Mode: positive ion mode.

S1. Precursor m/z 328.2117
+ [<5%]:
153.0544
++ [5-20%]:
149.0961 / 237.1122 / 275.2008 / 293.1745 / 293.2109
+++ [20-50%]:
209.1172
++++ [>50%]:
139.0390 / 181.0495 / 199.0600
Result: Ion C17H30NO5+, likely [M+NH4]+ of C17H26O5; structure open. (p = 0.86). tR 555 s.
Peak formulas, by exact mass: 139.0390 C7H7O3+; 149.0961 C10H13O+; 153.0544 C8H9O3+; 199.0600 C9H11O5+; 209.1172 C12H17O3+; 293.1745 C17H25O4+

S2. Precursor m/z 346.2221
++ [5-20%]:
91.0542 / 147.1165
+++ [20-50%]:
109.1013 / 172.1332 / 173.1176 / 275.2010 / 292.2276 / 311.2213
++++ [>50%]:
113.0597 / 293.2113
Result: Ion formula probably C17H32NO6+. A better scan would help confirm this. (p = 0.87). tR 556 s.
Peak formulas, by exact mass: 91.0542 C7H7+; 109.1013 C8H13+; 113.0597 C6H9O2+; 147.1165 C11H15+; 172.1332 C9H18NO2+; 173.1176 C9H17O3+

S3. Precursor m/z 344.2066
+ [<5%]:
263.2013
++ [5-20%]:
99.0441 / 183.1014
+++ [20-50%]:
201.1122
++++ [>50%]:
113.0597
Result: Ion formula probably C17H30NO6+. (p = 0.53). tR 565 s.
Peak formulas, by exact mass: 99.0441 C5H7O2+; 113.0597 C6H9O2+; 183.1014 C10H15O3+; 201.1122 C10H17O4+

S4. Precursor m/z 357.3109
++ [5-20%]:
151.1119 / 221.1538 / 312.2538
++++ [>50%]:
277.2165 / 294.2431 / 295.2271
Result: Ion formula probably C20H41N2O3+. This ion alone may not settle the call. Much of the strong signal is not assigned to this ion. tR 571 s.

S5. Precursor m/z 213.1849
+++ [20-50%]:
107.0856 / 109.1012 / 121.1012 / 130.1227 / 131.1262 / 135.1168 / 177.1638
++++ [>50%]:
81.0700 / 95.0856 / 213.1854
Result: Ion C13H25O2+, likely [M+H]+ of C13H24O2; structure open. (p = 0.88). tR 574 s.
Peak formulas, by exact mass: 81.0700 C6H9+; 95.0856 C7H11+; 107.0856 C8H11+; 109.1012 C8H13+; 135.1168 C10H15+; 177.1638 C13H21+; 213.1854 precursor

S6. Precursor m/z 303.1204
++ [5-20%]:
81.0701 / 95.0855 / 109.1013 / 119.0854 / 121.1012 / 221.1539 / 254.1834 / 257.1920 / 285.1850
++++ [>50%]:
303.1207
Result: Ion C15H20NaO5+, likely [M+Na]+ of C15H20O5; structure open. (p = 0.93). tR 577 s.
Peak formulas, by exact mass: 81.0701 C6H9+; 95.0855 C7H11+; 109.1013 C8H13+; 119.0854 C9H11+; 121.1012 C9H13+; 303.1207 precursor
Structure candidates for C15H20O5 [M+Na]+, most likely first: Phaseic acid, CC(C=CC1(O)C2(C)COC1(C)CC(=O)C2)=CC(=O)O, p=0.04; CC(C)C1C2OC(=O)C1C1CCC3(C)C(=O)OC13C2O, p=0.03; Asperaculin A, CC1(C)CC2(C)COC(=O)C3OC(=O)C4(O)CCC1C324, p=0.03; none of these, p=0.90

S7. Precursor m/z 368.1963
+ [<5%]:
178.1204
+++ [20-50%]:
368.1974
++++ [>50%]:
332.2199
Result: Ion formula probably C18H32ClNNaO3+. (p = 0.57). tR 581 s.
Peak formulas, by exact mass: 178.1204 C9H17NNaO+; 332.2199 C18H31NNaO3+; 368.1974 precursor

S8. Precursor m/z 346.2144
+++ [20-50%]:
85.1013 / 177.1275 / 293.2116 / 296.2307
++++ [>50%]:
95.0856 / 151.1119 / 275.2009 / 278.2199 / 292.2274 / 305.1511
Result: By mass alone: 151.1119 C10H15O+, 95.0856 C7H11+, 85.1013 C6H13+. tR 582 s.

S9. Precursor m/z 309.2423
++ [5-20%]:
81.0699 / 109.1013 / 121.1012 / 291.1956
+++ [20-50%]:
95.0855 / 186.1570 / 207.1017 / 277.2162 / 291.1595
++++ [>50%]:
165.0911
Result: Ion C19H33O3+, likely [M+H]+ of C19H32O3; structure open. (p = 0.77). tR 583 s.
Peak formulas, by exact mass: 81.0699 C6H9+; 95.0855 C7H11+; 109.1013 C8H13+; 121.1012 C9H13+; 165.0911 C10H13O2+; 277.2162 C18H29O2+

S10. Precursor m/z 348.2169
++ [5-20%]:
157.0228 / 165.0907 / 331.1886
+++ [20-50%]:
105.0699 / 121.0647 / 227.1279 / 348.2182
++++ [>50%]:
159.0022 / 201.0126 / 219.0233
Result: Ion formula probably C20H30NO4+. Much of the strong signal is not assigned to this ion. tR 585 s.

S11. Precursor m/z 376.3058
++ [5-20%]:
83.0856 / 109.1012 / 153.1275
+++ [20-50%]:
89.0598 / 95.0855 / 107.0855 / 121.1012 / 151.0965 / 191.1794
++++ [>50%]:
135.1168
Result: Ion C20H42NO5+, likely [M+NH4]+ of C20H38O5; structure open. (p = 0.89). tR 586 s.
Peak formulas, by exact mass: 83.0856 C6H11+; 95.0855 C7H11+; 107.0855 C8H11+; 109.1012 C8H13+; 121.1012 C9H13+; 135.1168 C10H15+; 151.0965 C6H15O4+; 153.1275 C10H17O+; 191.1794 C14H23+

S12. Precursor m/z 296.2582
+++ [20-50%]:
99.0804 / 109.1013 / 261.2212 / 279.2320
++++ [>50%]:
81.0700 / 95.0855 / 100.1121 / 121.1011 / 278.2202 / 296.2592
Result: A weak lead: FA 18:2;O amide, C18H33NO2, [M+H]+. (p = 0.50). tR 594 s.
Peak formulas, by exact mass: 81.0700 C6H9+; 95.0855 C7H11+; 99.0804 C6H11O+; 100.1121 C6H14N+; 109.1013 C8H13+; 121.1011 C9H13+; 261.2212 C18H29O+; 279.2320 C18H31O2+; 296.2592 precursor

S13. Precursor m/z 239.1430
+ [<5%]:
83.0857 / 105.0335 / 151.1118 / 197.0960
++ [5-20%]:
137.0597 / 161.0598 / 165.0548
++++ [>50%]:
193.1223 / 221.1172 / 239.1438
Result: Ion formula probably C17H19O+. A better scan would help confirm this. Much of the strong signal is not assigned to this ion. tR 595 s.

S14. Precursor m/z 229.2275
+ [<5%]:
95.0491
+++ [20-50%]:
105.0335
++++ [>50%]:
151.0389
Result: Ion formula C13H29N2O+; adduct and structure open. A better scan would help confirm this. tR 601 s.

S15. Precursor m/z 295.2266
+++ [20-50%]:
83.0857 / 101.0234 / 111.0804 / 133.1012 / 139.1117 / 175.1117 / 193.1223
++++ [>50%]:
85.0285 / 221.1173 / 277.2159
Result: Ion C18H31O3+, likely [M+H]+ of C18H30O3; structure open. A better scan would help confirm this. (p = 0.78). tR 613 s.
Peak formulas, by exact mass: 83.0857 C6H11+; 85.0285 C4H5O2+; 101.0234 C4H5O3+; 111.0804 C7H11O+; 133.1012 C10H13+; 139.1117 C9H15O+; 193.1223 C12H17O2+; 277.2159 C18H29O2+

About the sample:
Source given for the study: environmental samples
Instrument: Q Exactive
Run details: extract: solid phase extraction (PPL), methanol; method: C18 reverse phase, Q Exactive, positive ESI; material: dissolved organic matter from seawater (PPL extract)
Data set: Lab ETNP 2017 and 2018
Accession: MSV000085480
